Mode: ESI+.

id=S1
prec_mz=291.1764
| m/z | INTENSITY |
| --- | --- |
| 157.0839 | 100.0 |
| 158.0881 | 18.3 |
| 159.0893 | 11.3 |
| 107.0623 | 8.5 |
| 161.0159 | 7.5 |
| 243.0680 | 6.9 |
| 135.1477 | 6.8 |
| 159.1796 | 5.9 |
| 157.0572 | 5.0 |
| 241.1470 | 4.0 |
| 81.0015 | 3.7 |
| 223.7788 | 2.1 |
Tentative composition C12H28NaO6+. Another ion of the same compound would help confirm this. Estimated probability 0.89. RT = 0.8 min.
Peaks: m/z 157.0839 C6H14NaO3+

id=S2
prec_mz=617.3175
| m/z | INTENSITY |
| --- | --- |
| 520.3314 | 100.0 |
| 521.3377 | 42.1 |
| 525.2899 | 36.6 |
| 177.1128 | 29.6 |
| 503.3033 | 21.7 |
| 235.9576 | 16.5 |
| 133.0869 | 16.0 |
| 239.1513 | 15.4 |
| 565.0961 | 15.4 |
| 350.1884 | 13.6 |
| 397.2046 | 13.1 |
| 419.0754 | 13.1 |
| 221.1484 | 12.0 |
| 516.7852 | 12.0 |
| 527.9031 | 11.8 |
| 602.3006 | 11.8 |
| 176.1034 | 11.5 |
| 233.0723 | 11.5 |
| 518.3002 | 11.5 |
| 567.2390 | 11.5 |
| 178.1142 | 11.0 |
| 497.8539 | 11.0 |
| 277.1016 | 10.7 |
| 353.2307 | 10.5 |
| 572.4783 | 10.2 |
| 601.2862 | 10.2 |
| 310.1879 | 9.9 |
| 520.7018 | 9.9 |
Candidate ion formulas, none certain: C29H50N2O10P+, score 0.08. RT = 2.7 min

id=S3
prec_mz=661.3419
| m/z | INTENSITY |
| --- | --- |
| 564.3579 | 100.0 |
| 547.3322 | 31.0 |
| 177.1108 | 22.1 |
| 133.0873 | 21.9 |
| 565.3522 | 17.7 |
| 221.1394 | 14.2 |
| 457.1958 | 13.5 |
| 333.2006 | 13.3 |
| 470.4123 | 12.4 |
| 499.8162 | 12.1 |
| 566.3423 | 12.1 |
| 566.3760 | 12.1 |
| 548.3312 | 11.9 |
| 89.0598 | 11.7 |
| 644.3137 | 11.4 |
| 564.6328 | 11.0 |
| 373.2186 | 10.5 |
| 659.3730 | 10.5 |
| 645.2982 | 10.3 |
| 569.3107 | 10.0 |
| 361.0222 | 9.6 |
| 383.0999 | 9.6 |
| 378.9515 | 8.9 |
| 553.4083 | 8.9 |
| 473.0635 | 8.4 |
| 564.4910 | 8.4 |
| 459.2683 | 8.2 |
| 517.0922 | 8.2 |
Neutral losses: NH3 to 644.3137. By mass alone: 89.0598 C4H9O2+. RT = 2.8 min

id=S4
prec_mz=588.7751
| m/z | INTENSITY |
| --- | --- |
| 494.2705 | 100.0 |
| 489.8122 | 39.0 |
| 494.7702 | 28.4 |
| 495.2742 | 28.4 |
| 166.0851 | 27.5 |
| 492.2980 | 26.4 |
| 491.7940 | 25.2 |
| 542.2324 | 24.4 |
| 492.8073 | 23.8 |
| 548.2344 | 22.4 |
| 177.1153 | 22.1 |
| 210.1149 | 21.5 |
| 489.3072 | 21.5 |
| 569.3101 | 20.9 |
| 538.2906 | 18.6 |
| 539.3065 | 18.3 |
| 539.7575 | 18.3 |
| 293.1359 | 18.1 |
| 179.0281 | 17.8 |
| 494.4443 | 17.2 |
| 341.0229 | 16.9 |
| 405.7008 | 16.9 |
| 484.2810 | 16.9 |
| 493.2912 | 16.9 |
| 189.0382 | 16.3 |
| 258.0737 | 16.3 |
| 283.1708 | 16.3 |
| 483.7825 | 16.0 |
Not annotated. RT = 3.2 min

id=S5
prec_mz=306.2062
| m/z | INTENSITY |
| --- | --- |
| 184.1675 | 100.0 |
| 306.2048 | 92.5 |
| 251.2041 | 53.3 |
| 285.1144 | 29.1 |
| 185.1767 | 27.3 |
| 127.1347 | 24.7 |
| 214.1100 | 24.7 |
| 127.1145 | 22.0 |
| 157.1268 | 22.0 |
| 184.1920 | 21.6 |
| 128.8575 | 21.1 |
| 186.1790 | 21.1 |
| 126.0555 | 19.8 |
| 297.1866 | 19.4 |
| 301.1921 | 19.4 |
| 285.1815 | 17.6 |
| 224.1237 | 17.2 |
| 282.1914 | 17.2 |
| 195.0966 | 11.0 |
Tentative composition C18H28NO3+. Much of the strong signal is not assigned to this ion. RT = 3.4 min

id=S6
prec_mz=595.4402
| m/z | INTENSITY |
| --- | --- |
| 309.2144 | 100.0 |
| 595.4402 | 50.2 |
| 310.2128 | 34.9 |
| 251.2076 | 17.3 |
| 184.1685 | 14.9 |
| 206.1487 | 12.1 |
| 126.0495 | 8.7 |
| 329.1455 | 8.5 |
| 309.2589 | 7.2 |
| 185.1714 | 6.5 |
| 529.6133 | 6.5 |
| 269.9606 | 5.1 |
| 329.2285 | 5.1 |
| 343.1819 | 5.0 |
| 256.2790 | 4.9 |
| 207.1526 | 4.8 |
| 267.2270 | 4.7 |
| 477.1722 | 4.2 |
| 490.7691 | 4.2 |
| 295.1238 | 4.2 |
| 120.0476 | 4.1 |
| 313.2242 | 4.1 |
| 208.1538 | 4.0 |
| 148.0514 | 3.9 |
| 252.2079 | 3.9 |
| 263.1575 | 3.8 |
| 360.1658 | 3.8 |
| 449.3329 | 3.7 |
Tentatively carboxymethyl-dimethyl-[3-(octanoylamino)propyl]azanium, CCCCCCCC(=O)NCCC[N+](C)(C)CC(=O)[O-] (C15H30N2O3, [2M+Na]+). Another ion of the same compound would help confirm this. Estimated probability 0.54. RT = 3.4 min.
Peaks: m/z 595.4402 precursor; m/z 343.1819 C14H28N2NaO6+; m/z 329.2285 C16H34NaO5+; m/z 329.1455 C11H22N4NaO6+; m/z 309.2589 C23H33+; m/z 206.1487 C8H20N3O3+; m/z 184.1685 C11H22NO+

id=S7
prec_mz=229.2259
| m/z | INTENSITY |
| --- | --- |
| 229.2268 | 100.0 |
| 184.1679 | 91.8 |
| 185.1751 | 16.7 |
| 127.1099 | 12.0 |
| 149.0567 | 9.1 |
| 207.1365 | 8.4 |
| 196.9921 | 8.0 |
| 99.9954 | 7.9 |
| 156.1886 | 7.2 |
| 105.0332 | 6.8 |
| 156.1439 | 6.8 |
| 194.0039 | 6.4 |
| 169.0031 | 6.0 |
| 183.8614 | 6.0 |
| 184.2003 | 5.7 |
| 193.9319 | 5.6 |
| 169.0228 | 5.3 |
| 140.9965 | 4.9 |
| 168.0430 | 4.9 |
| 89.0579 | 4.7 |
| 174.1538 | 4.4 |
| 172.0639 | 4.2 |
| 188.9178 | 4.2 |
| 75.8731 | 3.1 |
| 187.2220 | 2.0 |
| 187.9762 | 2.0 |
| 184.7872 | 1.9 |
[M+H]+ of C13H28N2O, probably N-[3-(dimethylamino)propyl]octanamide, CCCCCCCC(=O)NCCCN(C)C. This scan alone may not settle the call. Estimated probability 0.71. RT = 3.5 min.
Chance of each structure for C13H28N2O [M+H]+: N-[3-(dimethylamino)propyl]octanamide, CCCCCCCC(=O)NCCCN(C)C: 0.71; something else: 0.29
Peaks: m/z 229.2268 precursor; m/z 184.1679 C11H22NO+ (loss of C2H7N)

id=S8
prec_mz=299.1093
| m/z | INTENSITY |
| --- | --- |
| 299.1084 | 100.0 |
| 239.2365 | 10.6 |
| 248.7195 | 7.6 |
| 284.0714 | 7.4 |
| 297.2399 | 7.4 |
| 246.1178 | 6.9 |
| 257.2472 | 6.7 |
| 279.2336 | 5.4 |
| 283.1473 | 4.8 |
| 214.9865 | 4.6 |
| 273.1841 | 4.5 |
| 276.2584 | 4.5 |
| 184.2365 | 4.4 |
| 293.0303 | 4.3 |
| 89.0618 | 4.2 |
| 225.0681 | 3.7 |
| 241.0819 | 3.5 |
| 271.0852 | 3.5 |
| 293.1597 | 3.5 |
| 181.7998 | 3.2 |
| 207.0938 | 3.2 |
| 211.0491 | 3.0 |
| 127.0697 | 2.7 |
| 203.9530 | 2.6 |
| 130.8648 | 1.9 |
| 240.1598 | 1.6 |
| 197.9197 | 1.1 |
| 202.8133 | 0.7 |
The ion is C12H20NaO7+. This scan alone may not settle the call. RT = 4.0 min

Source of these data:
Species named by the depositors: Homo sapiens
MS platform: maXis
Method: UPLC-Q-TOF maXis positive mode
Material: personal beauty product
Title: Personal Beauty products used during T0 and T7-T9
